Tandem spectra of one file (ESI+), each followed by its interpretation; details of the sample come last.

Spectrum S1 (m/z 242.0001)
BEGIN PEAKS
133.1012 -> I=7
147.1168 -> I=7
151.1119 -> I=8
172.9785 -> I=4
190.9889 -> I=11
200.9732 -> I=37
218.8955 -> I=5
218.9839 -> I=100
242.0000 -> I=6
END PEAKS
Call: Reads as inorganic or metal-containing ion. It comes off at 47 s.

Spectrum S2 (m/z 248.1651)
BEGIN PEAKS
94.0652 -> I=1 "C6H8N+"
128.0193 -> I=1
129.0203 -> I=1
148.1121 -> I=1 "C10H14N+"
180.1021 -> I=10 "C10H14NO2+ (C5H8 lost)"
180.1374 -> I=1
200.9234 -> I=1
201.9242 -> I=3
210.9522 -> I=2
219.9342 -> I=1
220.1332 -> I=1 "C13H18NO2+ (C2H4 lost)"
224.9405 -> I=2
230.1176 -> I=1
230.1530 -> I=1
248.1648 -> I=100 "C15H22NO2+ precursor"
END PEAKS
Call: Ion formula C15H22NO2+; adduct and structure open. A better scan would help confirm this. It comes off at 42 s.
Chance of each structure for C15H21NO2 [M+H]+: CC1(C)CC2=C(C1)C(C)(O)C1(CC1)C1CON=C21 (5%) | O=C1CCC2N3CCC=C4C(O)CC1C42CCC3 (3%) | CC(=O)C1=C(C)NC2=C(C(=O)CC(C)(C)C2)C1C (3%) | CC1CC(=O)N2CCCC3=C(CC2)C(CC3=O)C1 (3%) | something else (86%)

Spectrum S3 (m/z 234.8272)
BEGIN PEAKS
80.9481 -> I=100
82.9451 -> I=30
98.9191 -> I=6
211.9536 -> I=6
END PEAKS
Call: Reads as inorganic or metal-containing ion. It comes off at 45 s.

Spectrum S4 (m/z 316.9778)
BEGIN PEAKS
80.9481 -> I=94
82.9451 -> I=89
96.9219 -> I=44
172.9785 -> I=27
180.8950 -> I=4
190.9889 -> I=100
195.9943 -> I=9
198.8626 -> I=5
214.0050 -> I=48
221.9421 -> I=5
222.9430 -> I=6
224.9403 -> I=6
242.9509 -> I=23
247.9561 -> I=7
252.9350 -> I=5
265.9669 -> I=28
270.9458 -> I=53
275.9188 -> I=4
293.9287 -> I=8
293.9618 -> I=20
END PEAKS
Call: Reads as inorganic or metal-containing ion. It comes off at 37 s.

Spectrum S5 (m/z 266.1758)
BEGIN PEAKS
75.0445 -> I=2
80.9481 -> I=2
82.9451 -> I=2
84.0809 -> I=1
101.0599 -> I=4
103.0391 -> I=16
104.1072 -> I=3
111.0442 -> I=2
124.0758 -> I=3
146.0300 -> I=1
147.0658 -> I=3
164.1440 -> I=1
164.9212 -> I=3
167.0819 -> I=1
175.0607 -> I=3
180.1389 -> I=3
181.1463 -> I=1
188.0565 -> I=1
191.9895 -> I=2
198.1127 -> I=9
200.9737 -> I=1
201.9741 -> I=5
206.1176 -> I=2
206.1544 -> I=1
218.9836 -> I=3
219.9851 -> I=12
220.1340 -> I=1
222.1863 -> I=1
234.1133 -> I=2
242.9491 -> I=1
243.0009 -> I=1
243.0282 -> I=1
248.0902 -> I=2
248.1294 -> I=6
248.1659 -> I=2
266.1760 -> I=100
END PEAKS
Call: Ion formula probably C15H24NO3+. A better scan would help confirm this. It comes off at 44 s.

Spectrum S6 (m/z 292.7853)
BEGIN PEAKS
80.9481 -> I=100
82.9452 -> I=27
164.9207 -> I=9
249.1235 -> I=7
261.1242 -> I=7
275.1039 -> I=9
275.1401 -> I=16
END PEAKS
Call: Reads as inorganic or metal-containing ion. A better scan would help confirm this. It comes off at 40 s.

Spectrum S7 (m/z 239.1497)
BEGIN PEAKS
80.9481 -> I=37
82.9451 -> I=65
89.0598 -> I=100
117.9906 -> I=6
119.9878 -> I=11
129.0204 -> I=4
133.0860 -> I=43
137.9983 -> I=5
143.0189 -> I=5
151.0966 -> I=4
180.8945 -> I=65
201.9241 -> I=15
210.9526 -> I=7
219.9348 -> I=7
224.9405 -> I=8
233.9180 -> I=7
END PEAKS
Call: Tentatively pentaethylene glycol, OCCOCCOCCOCCOCCO (C10H22O6, [M+H]+). It comes off at 45 s.

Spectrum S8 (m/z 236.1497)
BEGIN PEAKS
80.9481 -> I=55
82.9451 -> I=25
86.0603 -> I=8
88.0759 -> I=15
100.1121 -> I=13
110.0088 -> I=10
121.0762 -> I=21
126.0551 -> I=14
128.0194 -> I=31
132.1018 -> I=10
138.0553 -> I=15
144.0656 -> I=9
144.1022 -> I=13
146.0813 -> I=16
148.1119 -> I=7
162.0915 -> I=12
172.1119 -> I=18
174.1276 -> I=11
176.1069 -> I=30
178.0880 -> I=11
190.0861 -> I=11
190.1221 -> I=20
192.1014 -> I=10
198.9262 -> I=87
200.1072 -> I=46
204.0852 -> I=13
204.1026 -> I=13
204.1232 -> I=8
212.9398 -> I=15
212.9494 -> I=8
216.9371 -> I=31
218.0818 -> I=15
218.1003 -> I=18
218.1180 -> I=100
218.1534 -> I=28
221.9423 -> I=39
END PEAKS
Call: By mass alone: 146.0813 C6H12NO3+, 144.1022 C7H14NO2+, 132.1018 C6H14NO2+, 121.0762 C7H9N2+, 100.1121 C6H14N+, 88.0759 C4H10NO+, 86.0603 C4H8NO+. It comes off at 42 s.

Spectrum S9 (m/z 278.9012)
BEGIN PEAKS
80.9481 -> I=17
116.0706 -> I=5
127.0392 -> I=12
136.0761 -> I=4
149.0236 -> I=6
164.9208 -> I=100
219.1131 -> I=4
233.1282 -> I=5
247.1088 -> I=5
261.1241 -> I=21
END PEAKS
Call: Reads as inorganic or metal-containing ion. A better scan would help confirm this. It comes off at 40 s.

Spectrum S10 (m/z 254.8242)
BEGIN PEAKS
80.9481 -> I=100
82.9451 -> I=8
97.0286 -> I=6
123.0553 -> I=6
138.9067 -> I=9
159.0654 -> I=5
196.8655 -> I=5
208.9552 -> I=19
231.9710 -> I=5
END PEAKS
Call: Reads as inorganic or metal-containing ion. It comes off at 49 s.

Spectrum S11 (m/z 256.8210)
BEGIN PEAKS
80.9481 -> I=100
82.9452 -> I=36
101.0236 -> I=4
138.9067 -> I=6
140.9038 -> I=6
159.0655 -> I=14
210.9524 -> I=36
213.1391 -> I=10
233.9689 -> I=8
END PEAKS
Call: Reads as inorganic or metal-containing ion. It comes off at 40 s.

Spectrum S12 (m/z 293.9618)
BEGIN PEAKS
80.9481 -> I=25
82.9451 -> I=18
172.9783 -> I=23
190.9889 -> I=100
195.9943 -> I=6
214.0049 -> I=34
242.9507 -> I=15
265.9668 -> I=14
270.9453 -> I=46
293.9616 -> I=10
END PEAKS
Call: Reads as inorganic or metal-containing ion. It comes off at 37 s.

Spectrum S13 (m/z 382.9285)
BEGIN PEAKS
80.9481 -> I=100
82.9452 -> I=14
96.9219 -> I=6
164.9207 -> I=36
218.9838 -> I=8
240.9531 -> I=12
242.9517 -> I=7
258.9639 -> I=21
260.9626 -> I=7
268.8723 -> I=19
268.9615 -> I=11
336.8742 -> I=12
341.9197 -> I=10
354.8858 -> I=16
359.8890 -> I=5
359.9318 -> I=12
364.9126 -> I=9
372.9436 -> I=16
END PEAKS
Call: Reads as inorganic or metal-containing ion. It comes off at 37 s.

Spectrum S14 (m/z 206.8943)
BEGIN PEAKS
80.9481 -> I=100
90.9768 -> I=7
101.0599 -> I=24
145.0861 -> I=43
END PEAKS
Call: Probably not a sample metabolite as such: salt cluster ion, CHO2Cl2Na4+. It comes off at 47 s.

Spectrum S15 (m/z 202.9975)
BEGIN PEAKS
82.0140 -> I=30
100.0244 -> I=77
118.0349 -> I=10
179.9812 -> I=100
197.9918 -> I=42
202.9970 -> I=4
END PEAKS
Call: Probably not a sample metabolite as such: magnesium adduct ion, MgC4H7N2O4S+. It comes off at 41 s.

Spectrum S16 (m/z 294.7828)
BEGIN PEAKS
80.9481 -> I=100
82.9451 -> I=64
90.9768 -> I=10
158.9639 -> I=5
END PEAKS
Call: Reads as inorganic or metal-containing ion. It comes off at 46 s.

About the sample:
Source given for the study: Ocean Environmental Samples
Mass spectrometer: Q Exactive
Run details: method: Q Exactive
Dataset: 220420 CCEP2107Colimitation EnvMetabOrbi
